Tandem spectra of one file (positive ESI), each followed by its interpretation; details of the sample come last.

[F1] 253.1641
59.050 (568, C3H7O+), 87.044 (999, C4H7O2+), 89.060 (566, C4H9O2+), 103.075 (617, C5H11O2+), 133.086 (194), 150.091 (161), 203.022 (170), 230.930 (159), 234.951 (718), 248.940 (356)
Call: Tentatively 2,5,8,11,14-Pentaoxahexadecan-16-ol, COCCOCCOCCOCCOCCO (C11H24O6, [M+H]+). Estimated probability 0.55. RT = 114 s.
Ranked candidates for C11H24O6 [M+H]+: 2,5,8,11,14-Pentaoxahexadecan-16-ol, COCCOCCOCCOCCOCCO, p=0.55 | not listed, p=0.45

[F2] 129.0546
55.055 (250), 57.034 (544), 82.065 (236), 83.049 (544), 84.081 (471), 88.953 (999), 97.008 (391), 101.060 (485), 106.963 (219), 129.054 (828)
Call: Neutral losses: CO to 101.060, CH2O2 to 83.049, C2H2O3 to 55.055. Fragments with one fitting formula: 101.060 C5H9O2+, 83.049 C5H7O+, 57.034 C3H5O+, 55.055 C4H7+. No confident formula. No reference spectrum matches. RT = 116 s

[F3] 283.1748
57.070 (64, C4H9+), 59.050 (113, C3H7O+), 69.070 (50, C5H9+), 83.086 (49, C6H11+), 87.044 (61, C4H7O2+), 89.060 (999, C4H9O2+), 117.055 (500, C5H9O3+), 133.086 (467), 177.112 (79, C8H17O4+), 267.144 (90, C11H23O7+ (loss of CH4))
Call: [M+H]+ of C12H26O7; probably Hexaethylene glycol, OCCOCCOCCOCCOCCOCCO or a near isomer. Estimated probability 0.76. RT = 124 s.
Ranked candidates for C12H26O7 [M+H]+: Hexaethylene glycol, OCCOCCOCCOCCOCCOCCO, p=0.49 | not listed, p=0.51

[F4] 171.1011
69.070 (250, C5H9+), 83.086 (284, C6H11+ (loss of C3H4O3)), 84.960 (480), 88.953 (999), 93.070 (251, C7H9+ (loss of C2H6O3)), 106.963 (240), 107.085 (265, C8H11+ (loss of CH2O2 + H2O)), 111.080 (922, C7H11O+ (loss of C2H4O2)), 125.096 (623, C8H13O+ (loss of CH2O2)), 148.977 (275)
Call: Likely formula C9H14O3 ([M+H]+, ion C9H15O3+). Estimated probability 0.79. RT = 126 s

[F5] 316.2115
72.081 (80, C4H10N+), 81.070 (74, C6H9+), 87.044 (705, C4H7O2+), 102.091 (999, C5H12NO+), 116.071 (122, C5H10NO2+), 123.117 (239, C9H15+), 149.060 (189, C9H9O2+), 175.097 (172, C8H15O4+), 259.115 (77), 316.211 (520, precursor)
Call: Likely formula C16H29NO5 ([M+H]+, ion C16H30NO5+). Estimated probability 0.72. RT = 115 s.
Ranked candidates for C16H29NO5 [M+H]+: COC(=O)CCC(=O)OCCN1C(C)(C)CC(O)CC1(C)C, p=0.22 | CC1(C)CC(OC(=O)CCCC(=O)O)CC(C)(C)N1CCO (in silico), p=0.09 | C=C(CC(=O)OC)OOCCN1C(C)(C)CC(O)CC1(C)C, p=0.06 | not listed, p=0.63

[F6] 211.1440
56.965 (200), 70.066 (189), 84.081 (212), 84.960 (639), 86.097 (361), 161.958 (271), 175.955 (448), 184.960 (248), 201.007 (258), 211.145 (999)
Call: Ion formula probably C11H19N2O2+. A better scan would help confirm this. RT = 122 s

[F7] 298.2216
59.050 (174, C3H7O+), 87.044 (702, C4H7O2+), 89.060 (672, C4H9O2+), 103.039 (126, C4H7O3+), 103.075 (226, C5H11O2+), 117.055 (185, C5H9O3+), 133.086 (395), 195.123 (999, C8H19O5+), 219.123 (92), 253.165 (277, C11H25O6+ (loss of C2H7N))
Call: Ion formula probably C13H32NO6+. Estimated probability 0.61. RT = 121 s

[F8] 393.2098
71.086 (16, C5H11+), 149.023 (124, C8H5O3+), 150.027 (75), 261.131 (41, C10H22NaO6+), 305.158 (13, C12H26NaO7+ (loss of C4H8O2)), 319.136 (90, C12H24NaO8+ (loss of C4H10O)), 347.169 (42, C14H28NaO8+ (loss of C2H6O)), 347.857 (36), 375.852 (35), 393.210 (999, precursor)
Call: Ion formula probably C16H34NaO9+. Estimated probability 0.53. RT = 113 s

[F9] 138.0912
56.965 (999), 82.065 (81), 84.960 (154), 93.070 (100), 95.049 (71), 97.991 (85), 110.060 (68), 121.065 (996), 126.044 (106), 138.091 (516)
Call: The ion is C8H12NO+. RT = 119 s

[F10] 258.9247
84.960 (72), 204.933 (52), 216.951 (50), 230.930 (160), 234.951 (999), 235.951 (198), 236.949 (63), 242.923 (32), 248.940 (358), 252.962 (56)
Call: Likely inorganic or metal-containing ion. Estimated probability 0.80. RT = 118 s

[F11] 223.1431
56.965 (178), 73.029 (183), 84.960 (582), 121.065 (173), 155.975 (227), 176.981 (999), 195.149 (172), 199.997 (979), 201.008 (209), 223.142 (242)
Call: Ion formula probably C12H19N2O2+. A better scan would help confirm this. Some main peaks are unassigned, so the spectrum may be mixed. RT = 106 s

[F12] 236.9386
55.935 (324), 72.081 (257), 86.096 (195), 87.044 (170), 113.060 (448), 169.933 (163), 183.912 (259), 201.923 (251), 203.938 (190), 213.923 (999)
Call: Likely inorganic or metal-containing ion. Estimated probability 0.80. RT = 120 s

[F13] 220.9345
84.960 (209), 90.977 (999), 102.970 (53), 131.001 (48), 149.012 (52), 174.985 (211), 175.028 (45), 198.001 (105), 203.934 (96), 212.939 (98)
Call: Likely inorganic or metal-containing ion. Estimated probability 0.80. RT = 114 s

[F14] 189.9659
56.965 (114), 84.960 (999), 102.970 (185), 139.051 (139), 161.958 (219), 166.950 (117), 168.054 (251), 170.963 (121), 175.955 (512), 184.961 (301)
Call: Likely inorganic or metal-containing ion. Estimated probability 0.80. RT = 115 s

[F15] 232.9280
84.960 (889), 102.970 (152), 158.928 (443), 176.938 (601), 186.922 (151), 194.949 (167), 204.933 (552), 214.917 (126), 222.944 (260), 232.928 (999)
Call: Likely inorganic or metal-containing ion. Estimated probability 0.80. RT = 118 s

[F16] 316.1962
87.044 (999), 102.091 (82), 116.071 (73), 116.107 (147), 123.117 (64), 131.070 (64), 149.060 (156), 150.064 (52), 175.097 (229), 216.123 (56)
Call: Fragments with one fitting formula: 123.117 C9H15+, 116.107 C6H14NO+, 116.071 C5H10NO2+, 102.091 C5H12NO+, 87.044 C4H7O2+. No confident formula. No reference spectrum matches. RT = 108 s

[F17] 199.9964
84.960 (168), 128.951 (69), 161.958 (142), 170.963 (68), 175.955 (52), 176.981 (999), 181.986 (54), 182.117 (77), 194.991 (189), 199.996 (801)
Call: Likely inorganic or metal-containing ion. Estimated probability 0.80. RT = 106 s

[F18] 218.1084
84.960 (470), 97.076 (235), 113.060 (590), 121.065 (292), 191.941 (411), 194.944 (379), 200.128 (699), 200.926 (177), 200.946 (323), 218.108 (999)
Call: Fragments with one fitting formula: 97.076 C5H9N2+. No confident formula. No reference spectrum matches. RT = 116 s

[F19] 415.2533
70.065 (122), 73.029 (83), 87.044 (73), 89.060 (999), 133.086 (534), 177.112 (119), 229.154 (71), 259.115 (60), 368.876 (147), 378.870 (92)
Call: Fragments with one fitting formula: 89.060 C4H9O2+, 87.044 C4H7O2+, 73.029 C3H5O2+, 70.065 C4H8N+. No confident formula. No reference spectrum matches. RT = 120 s

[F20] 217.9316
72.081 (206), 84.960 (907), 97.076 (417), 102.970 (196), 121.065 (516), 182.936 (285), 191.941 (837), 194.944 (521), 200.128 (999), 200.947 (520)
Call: Likely inorganic or metal-containing ion. Estimated probability 0.80. RT = 117 s

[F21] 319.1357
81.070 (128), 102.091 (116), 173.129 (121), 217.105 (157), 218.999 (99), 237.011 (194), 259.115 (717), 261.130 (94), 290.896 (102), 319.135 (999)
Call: Neutral losses: C2H4O2 to 259.115. Fragments with one fitting formula: 102.091 C5H12NO+, 81.070 C6H9+. No confident formula. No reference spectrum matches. RT = 119 s

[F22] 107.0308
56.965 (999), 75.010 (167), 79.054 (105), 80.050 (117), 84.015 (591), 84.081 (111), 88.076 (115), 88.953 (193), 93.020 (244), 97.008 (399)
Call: No confident formula. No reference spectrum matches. RT = 108 s

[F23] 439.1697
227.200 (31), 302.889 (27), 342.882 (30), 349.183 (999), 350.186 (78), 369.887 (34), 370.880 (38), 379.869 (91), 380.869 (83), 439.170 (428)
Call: Ion formula probably C16H33NaO10P+. Another ion of the same compound would help confirm this. RT = 117 s

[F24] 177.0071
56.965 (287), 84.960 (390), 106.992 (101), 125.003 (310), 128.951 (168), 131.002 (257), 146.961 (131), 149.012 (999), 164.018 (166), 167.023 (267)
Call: Probably not a sample metabolite as such: calcium adduct ion, CaC4H9O5+. Estimated probability 0.91. RT = 107 s

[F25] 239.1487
84.960 (151), 89.060 (999, C4H9O2+), 102.970 (34), 107.070 (28), 133.086 (344), 151.096 (31), 177.112 (34), 216.951 (115), 234.961 (126), 239.149 (55, precursor)
Call: Likely pentaethylene glycol, OCCOCCOCCOCCOCCO (C10H22O6, [M+H]+). Likely class: Organooxygen compounds. Estimated probability 0.87. RT = 125 s.
Ranked candidates for C10H22O6 [M+H]+: pentaethylene glycol, OCCOCCOCCOCCOCCO, p=0.87 | not listed, p=0.13

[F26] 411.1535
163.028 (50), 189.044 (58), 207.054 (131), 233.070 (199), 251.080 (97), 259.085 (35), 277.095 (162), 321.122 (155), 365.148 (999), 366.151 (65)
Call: Neutral losses: CH2O2 to 365.148. Candidate ion formulas, none certain: C14H27N4O8S+ (score 0.15, explains 86%). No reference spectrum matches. RT = 125 s

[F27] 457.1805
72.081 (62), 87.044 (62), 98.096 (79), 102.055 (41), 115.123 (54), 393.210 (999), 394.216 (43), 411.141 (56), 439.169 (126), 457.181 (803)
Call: Neutral losses: H2O to 439.169. Fragments with one fitting formula: 115.123 C6H15N2+, 98.096 C6H12N+, 87.044 C4H7O2+, 72.081 C4H10N+. Candidate ion formulas, none certain: C23H27FN4O3P+ (score 0.16, explains 84%). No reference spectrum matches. RT = 121 s

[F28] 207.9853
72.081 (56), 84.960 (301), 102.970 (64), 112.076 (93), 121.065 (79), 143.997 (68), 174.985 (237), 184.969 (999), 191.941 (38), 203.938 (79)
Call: Probably not a sample metabolite as such: calcium adduct ion, CaC6H6N3OS+. Estimated probability 0.63. RT = 107 s

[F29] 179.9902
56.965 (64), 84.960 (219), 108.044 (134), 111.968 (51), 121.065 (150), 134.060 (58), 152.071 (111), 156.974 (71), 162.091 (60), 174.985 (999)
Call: No confident formula. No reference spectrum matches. RT = 105 s

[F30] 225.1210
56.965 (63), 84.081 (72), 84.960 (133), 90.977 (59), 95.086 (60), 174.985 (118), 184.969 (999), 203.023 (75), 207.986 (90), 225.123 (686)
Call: Fragments with one fitting formula: 95.086 C7H11+, 84.081 C5H10N+. No confident formula. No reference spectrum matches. RT = 112 s

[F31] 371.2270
73.029 (36), 87.044 (76, C4H7O2+), 89.060 (999, C4H9O2+), 103.039 (120, C4H7O3+), 107.070 (34), 133.086 (501), 147.065 (43, C6H11O4+), 177.112 (115, C8H17O4+), 327.200 (48, C14H31O8+ (loss of C2H4O)), 352.871 (41)
Call: Likely Octaethylene glycol, OCCOCCOCCOCCOCCOCCOCCOCCO (C16H34O9, [M+H]+). Likely class: Organooxygen compounds. Estimated probability 0.90. RT = 109 s.
Ranked candidates for C16H34O9 [M+H]+: Octaethylene glycol, OCCOCCOCCOCCOCCOCCOCCOCCO, p=0.90 | not listed, p=0.10

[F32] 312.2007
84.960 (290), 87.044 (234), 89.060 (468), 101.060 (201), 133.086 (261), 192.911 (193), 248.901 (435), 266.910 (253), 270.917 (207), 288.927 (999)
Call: Ion formula probably C13H30NO7+. Some main peaks are unassigned, so the spectrum may be mixed. RT = 110 s

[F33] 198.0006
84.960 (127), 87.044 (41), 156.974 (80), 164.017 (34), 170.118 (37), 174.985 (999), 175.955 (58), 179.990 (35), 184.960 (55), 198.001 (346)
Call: Probably not a sample metabolite as such: calcium adduct ion, CaC5H8N3OS+. Estimated probability 0.62. RT = 106 s

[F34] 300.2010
86.097 (48), 89.060 (999, C4H9O2+), 116.070 (61), 133.086 (528), 156.138 (120, C9H18NO+), 177.112 (164), 204.934 (89), 230.930 (77), 248.940 (185), 283.175 (337, C12H27O7+ (loss of NH3))
Call: Tentatively Hexaethylene glycol, OCCOCCOCCOCCOCCOCCO (C12H26O7, [M+NH4]+). Likely class: Organooxygen compounds. Estimated probability 0.68. RT = 115 s.
Ranked candidates for C12H26O7 [M+NH4]+: Hexaethylene glycol, OCCOCCOCCOCCOCCOCCO, p=0.68 | not listed, p=0.32

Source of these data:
Species: Homo sapiens
Instrument: Q Exactive
Study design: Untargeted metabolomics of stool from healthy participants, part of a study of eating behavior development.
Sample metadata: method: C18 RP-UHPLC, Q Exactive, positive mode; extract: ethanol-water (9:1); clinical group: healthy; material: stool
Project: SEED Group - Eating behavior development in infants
